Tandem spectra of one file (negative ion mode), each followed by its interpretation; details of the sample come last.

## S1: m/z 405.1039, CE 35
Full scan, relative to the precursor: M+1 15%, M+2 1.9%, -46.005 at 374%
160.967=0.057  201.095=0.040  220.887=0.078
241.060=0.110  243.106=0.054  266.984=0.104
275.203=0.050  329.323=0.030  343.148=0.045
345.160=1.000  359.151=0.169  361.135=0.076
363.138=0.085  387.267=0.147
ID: Ion formula probably C16H21O12-. This ion alone may not settle the call. Much of the strong signal is not assigned to this ion. Observed at 1984 s.

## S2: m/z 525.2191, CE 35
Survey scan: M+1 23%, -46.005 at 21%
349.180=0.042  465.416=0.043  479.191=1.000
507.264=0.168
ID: Formula candidates: C30H32F3N2OS- (52% of fragment height). Observed at 1985 s.

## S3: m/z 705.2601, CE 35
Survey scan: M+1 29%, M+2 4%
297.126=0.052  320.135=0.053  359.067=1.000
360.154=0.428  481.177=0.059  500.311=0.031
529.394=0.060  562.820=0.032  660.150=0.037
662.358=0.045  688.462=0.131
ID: Ion formula probably C31H45O18-. This scan alone may not settle the call. Much of the strong signal is not assigned to this ion. Observed at 1986 s.

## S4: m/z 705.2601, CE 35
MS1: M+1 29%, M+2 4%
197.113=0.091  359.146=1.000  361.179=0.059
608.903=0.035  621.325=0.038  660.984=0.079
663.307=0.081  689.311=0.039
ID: Ion formula probably C31H45O18-. Confidence 0.59. Observed at 1988 s.
Peaks: 359.146 C27H19O-

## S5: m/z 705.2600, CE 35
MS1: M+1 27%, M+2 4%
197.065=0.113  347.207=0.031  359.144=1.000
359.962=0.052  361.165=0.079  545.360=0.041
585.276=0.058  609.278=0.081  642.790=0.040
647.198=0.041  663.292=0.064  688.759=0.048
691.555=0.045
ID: Ion formula probably C31H45O18-. Confidence 0.57. Observed at 1989 s.
Peaks: 359.144 C27H19O-; 361.165 C20H25O6-

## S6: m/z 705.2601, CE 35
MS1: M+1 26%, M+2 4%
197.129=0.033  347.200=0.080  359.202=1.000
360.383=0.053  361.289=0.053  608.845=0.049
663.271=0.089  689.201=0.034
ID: Ion formula probably C31H45O18-. This scan alone may not settle the call. Confidence 0.83. Observed at 1991 s.
Peaks: 347.200 C24H27O2-; 359.202 C25H27O2-

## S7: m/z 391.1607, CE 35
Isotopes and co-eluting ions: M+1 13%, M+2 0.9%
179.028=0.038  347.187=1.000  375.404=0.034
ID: Composition C17H27O10-; not identified further. This scan alone may not settle the call. Much of the strong signal is not assigned to this ion. Observed at 1993 s.

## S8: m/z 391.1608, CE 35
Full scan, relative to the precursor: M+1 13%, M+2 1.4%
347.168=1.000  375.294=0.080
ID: Composition C17H27O10-; not identified further. This scan alone may not settle the call. Observed at 1996 s.

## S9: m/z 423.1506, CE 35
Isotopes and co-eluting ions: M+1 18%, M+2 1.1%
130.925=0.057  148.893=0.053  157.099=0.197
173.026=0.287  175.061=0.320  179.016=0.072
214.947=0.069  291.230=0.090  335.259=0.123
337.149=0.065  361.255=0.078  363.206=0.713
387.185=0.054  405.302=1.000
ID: Ion formula probably C17H27O12-. Much of the strong signal is not assigned to this ion. Observed at 1998 s.

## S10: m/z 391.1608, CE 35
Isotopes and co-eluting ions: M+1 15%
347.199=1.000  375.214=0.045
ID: Composition C17H27O10-; not identified further. This scan alone may not settle the call. Much of the strong signal is not assigned to this ion. Observed at 1998 s.

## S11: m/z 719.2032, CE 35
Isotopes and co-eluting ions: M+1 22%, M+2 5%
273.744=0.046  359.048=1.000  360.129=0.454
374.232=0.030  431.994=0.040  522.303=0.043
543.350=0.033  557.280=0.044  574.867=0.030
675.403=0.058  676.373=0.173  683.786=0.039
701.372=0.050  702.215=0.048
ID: Ion formula probably C30H39O20-. This scan alone may not settle the call. Confidence 0.72. Observed at 2001 s.
Peaks: 359.048 C10H15O14-

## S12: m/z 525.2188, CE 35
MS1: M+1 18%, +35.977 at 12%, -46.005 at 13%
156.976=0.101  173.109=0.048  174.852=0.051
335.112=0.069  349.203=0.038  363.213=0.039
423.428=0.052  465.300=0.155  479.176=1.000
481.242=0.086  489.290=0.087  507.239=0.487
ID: Ion formula probably C22H37O14-. This scan alone may not settle the call. Confidence 0.83. Observed at 2007 s.
Peaks: 479.176 C20H31O13- loss of C2H6O

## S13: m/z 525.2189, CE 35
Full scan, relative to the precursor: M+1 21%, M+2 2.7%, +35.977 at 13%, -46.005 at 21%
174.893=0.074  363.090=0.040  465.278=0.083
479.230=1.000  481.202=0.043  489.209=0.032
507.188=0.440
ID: Ion formula probably C22H37O14-. This scan alone may not settle the call. Much of the strong signal is not assigned to this ion. Observed at 2010 s.

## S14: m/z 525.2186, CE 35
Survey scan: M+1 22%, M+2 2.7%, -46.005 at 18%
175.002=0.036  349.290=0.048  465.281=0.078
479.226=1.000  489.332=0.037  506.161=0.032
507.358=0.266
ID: Ion formula probably C22H37O14-. This scan alone may not settle the call. Much of the strong signal is not assigned to this ion. Observed at 2012 s.

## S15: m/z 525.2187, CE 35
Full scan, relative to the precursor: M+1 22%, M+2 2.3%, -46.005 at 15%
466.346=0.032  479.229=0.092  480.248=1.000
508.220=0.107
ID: Ion formula probably C22H37O14-. This scan alone may not settle the call. Much of the strong signal is not assigned to this ion. Observed at 2017 s.

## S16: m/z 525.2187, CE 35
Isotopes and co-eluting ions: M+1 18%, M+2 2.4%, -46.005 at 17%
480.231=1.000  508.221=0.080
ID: Ion formula probably C22H37O14-. This scan alone may not settle the call. Much of the strong signal is not assigned to this ion. Observed at 2020 s.

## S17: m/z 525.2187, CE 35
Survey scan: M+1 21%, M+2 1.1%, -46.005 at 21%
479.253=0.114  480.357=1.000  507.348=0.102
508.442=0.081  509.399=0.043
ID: Ion formula probably C22H37O14-. This scan alone may not settle the call. Much of the strong signal is not assigned to this ion. Observed at 2025 s.

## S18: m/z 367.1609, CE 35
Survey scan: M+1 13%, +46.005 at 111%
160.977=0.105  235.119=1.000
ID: Ion formula probably C15H27O10-. Confidence 0.59. Observed at 2026 s.
Peaks: 235.119 C10H19O6- loss of C5H8O4

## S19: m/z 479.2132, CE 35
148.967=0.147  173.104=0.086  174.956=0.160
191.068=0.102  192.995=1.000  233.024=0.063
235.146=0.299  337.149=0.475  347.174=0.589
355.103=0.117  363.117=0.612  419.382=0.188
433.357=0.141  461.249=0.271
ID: Ion formula probably C21H35O12-. This ion alone may not settle the call. Much of the strong signal is not assigned to this ion. The spectrum may be mixed. Observed at 2027 s.

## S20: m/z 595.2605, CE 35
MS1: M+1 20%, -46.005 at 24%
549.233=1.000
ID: Formula candidates: C39H35N2O4- (77% of fragment height). Observed at 2039 s.

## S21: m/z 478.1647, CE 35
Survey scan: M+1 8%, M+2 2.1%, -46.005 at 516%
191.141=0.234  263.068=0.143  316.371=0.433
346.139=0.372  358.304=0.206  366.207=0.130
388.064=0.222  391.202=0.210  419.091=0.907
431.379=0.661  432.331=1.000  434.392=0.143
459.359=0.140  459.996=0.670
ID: Losses from the precursor: C3H9N to 419.091. Observed at 2045 s.

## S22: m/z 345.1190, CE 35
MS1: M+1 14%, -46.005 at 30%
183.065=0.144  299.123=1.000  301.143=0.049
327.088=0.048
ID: Ion formula probably C15H21O9-. This scan alone may not settle the call. Much of the strong signal is not assigned to this ion. Observed at 2049 s.

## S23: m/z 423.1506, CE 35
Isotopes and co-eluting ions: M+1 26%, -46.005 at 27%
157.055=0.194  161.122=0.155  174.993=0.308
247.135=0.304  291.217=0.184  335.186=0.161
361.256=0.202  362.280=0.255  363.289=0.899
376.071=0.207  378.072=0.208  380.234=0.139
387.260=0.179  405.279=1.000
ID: Ion formula probably C17H27O12-. This scan alone may not settle the call. Much of the strong signal is not assigned to this ion. Observed at 2050 s.

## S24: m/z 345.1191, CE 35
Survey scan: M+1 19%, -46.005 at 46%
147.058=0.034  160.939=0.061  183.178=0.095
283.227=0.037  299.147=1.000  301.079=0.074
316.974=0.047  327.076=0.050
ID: Ion formula probably C15H21O9-. This scan alone may not settle the call. Much of the strong signal is not assigned to this ion. Observed at 2052 s.

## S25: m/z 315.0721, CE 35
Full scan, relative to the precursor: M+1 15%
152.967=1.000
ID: Ion formula probably C13H15O9-. Confidence 0.70. Observed at 2054 s.
Peaks: 152.967 C2HO8- loss of C11H14O

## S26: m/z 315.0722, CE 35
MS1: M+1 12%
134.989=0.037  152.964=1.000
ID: Ion formula probably C15H12FN4OS-. This scan alone may not settle the call. Much of the strong signal is not assigned to this ion. Observed at 2056 s.

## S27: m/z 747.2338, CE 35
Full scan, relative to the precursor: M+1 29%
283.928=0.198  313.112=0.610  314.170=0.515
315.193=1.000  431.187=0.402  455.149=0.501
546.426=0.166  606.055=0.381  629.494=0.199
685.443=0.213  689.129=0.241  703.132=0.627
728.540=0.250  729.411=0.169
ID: Ion formula probably C32H43O20-. This scan alone may not settle the call. Much of the strong signal is not assigned to this ion. Observed at 2056 s.

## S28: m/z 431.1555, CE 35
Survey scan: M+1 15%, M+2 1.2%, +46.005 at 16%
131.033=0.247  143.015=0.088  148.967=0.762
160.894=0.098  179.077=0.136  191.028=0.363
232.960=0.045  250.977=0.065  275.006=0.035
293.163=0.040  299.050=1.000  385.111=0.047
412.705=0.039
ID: Ion formula probably C19H27O11-. This ion alone may not settle the call. Much of the strong signal is not assigned to this ion. Observed at 2060 s.

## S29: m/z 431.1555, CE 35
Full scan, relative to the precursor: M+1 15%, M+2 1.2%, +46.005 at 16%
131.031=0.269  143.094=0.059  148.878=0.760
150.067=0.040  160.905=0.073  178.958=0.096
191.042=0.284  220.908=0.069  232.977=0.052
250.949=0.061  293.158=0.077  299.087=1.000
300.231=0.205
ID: Ion formula probably C19H27O11-. This ion alone may not settle the call. Much of the strong signal is not assigned to this ion. Observed at 2060 s.

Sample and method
Listed for the study as a whole: Petroselinum crispum, blank sample
MS platform: LTQ-FT (Thermo Fisher Scientific)
Sample: organism: Petroselinum crispum; treatment: greenhouse grown; tissue: shoot; cultivar: Paramount
Title: LC-MS analysis of parsley
